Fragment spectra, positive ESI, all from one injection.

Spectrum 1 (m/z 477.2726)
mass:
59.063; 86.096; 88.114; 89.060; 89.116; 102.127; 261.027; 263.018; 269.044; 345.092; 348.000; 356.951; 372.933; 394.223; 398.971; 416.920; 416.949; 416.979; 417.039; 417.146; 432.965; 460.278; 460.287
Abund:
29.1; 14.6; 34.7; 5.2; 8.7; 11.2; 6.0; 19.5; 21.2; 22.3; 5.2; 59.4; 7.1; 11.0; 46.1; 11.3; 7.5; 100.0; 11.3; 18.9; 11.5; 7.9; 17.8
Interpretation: Fragments with one fitting formula: 102.127 C6H16N+, 89.060 C4H9O2+, 86.096 C5H12N+. Retention 989 s.

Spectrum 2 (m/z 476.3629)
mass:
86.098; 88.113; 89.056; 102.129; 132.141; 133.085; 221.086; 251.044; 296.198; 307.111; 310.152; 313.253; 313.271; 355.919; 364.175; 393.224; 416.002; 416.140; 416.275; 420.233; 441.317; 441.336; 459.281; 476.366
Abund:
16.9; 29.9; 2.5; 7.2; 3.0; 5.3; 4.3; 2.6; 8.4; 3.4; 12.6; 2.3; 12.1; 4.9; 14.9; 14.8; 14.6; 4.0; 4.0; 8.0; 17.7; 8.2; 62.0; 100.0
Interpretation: Fragments with one fitting formula: 102.129 C6H16N+, 88.113 C5H14N+, 86.098 C5H12N+. Retention 1007 s.

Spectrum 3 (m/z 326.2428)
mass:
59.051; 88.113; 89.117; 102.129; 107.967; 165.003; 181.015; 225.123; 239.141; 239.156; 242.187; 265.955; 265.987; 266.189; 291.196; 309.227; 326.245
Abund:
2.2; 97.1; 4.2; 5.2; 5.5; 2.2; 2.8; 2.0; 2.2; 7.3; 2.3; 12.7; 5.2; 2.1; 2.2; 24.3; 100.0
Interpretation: Fragments with one fitting formula: 88.113 C5H14N+. Formula candidates: C17H32N3O3+ (40% of fragment height). Retention 1019 s.

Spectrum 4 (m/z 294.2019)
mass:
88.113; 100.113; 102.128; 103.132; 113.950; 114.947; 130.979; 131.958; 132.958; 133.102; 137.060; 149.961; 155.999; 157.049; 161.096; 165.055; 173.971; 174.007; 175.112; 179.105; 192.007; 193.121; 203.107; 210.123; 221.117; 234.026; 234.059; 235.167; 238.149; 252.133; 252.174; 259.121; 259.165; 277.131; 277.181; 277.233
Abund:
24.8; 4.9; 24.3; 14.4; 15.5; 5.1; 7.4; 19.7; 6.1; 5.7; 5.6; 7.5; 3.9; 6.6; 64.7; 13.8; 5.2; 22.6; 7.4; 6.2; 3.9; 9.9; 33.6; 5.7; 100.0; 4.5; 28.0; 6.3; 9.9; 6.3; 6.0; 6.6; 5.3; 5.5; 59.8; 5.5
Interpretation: Fragments with one fitting formula: 133.102 C10H13+, 102.128 C6H16N+, 88.113 C5H14N+. Retention 1022 s.

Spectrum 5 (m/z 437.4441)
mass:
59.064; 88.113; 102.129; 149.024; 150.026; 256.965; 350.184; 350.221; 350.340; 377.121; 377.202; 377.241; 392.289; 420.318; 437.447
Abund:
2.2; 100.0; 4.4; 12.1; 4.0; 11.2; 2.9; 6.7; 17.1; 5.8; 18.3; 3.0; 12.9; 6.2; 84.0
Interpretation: Fragments with one fitting formula: 88.113 C5H14N+. Formula candidates: C28H57N2O+ (33% of fragment height). Retention 1042 s.

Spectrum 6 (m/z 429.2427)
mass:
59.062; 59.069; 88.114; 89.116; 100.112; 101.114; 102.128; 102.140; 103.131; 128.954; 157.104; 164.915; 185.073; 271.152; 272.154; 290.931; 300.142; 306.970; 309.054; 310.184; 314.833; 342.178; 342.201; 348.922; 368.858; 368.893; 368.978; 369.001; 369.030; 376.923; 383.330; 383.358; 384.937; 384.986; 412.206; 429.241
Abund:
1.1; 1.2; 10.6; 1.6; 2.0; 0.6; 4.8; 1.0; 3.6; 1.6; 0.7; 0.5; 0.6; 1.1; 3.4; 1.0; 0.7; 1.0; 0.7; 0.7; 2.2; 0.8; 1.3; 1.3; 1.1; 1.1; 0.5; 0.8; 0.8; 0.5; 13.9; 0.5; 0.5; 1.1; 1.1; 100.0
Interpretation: Fragments with one fitting formula: 102.128 C6H16N+, 100.112 C6H14N+. Retention 1070 s.

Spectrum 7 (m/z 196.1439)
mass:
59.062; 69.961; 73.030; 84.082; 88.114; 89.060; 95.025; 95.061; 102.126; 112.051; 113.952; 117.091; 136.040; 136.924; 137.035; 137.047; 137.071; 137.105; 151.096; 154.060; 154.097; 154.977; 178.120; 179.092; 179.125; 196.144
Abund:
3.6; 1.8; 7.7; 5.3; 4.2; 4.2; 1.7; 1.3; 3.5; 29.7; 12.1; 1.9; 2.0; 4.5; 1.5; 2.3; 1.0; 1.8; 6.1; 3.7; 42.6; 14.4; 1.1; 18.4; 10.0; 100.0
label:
-; -; -; C5H10N+; C5H14N+; -; -; -; -; C4H6N3O+ (C6H12 lost); -; -; -; -; -; -; -; -; -; -; C7H12N3O+ (C3H6 lost); -; -; -; -; precursor
Interpretation: Best ion formula, uncertain: C10H18N3O+. Another ion of the same compound would help confirm this. Confidence 0.67. Retention 1073 s.

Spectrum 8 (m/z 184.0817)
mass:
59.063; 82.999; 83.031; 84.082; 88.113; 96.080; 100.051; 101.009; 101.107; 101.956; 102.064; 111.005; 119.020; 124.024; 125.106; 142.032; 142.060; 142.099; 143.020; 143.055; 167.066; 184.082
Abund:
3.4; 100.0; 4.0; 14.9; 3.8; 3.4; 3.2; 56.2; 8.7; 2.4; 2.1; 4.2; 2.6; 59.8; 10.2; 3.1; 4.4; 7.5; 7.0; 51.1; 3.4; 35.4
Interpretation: Fragments with one fitting formula: 84.082 C5H10N+. Retention 1079 s.

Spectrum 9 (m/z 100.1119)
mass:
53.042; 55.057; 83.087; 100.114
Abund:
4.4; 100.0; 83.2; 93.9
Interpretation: Ion formula C6H14N+; adduct and structure open. Retention 1081 s.

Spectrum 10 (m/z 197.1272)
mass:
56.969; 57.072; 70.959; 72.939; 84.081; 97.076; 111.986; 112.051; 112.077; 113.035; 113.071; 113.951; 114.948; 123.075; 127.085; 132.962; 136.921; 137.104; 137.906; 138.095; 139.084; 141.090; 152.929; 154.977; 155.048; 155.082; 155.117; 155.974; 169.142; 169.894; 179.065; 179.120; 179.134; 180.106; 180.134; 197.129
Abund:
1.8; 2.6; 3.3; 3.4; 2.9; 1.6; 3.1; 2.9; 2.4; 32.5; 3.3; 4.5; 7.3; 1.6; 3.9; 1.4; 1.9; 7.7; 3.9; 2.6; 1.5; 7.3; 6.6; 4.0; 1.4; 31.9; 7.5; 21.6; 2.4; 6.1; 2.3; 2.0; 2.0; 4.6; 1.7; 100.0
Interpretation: Best ion formula, uncertain: C10H17N2O2+. This scan alone may not settle the call. Retention 1091 s.

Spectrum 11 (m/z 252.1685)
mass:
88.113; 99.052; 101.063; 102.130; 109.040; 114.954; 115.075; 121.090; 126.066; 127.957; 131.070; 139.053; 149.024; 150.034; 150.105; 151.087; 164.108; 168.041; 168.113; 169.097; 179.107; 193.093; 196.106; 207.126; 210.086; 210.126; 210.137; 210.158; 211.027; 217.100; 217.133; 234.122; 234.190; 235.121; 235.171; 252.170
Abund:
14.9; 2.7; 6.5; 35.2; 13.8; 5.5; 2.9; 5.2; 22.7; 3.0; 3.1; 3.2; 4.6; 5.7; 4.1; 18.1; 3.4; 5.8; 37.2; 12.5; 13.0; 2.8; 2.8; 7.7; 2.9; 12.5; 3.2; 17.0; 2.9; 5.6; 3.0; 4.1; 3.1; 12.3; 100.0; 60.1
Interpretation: Neutral losses: C2H2O to 210.158. Fragments with one fitting formula: 88.113 C5H14N+. Retention 1101 s.

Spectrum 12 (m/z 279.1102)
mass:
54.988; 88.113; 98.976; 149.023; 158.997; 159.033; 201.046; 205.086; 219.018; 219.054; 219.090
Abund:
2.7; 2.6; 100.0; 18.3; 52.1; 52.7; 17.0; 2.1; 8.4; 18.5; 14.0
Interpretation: Reads as metal adduct ion. Confidence 0.79. Retention 1114 s.

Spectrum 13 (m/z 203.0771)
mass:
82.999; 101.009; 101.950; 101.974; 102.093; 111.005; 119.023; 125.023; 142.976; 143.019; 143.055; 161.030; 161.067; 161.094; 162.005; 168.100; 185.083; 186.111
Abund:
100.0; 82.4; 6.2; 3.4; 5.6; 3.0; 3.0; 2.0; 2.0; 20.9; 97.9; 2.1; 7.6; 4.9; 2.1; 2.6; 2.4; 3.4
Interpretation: Neutral losses: C2H4O2 to 143.055. Retention 1117 s.

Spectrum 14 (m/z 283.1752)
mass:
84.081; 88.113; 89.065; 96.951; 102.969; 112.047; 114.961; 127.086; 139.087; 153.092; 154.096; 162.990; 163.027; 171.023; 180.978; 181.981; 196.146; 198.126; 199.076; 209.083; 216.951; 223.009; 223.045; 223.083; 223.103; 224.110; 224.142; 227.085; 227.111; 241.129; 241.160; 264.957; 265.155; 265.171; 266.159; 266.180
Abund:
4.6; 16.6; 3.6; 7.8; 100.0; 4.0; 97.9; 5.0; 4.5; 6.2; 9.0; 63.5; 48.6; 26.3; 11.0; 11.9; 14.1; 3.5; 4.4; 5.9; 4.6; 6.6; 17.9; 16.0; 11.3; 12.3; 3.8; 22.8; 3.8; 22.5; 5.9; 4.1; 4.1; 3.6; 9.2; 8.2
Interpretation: Neutral losses: C3H6 to 241.129. Fragments with one fitting formula: 88.113 C5H14N+. Retention 1185 s.

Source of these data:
Source: Mus musculus
Material: retina
Genotype: db/db
Health: diabetic
Enos background: +/+
Title: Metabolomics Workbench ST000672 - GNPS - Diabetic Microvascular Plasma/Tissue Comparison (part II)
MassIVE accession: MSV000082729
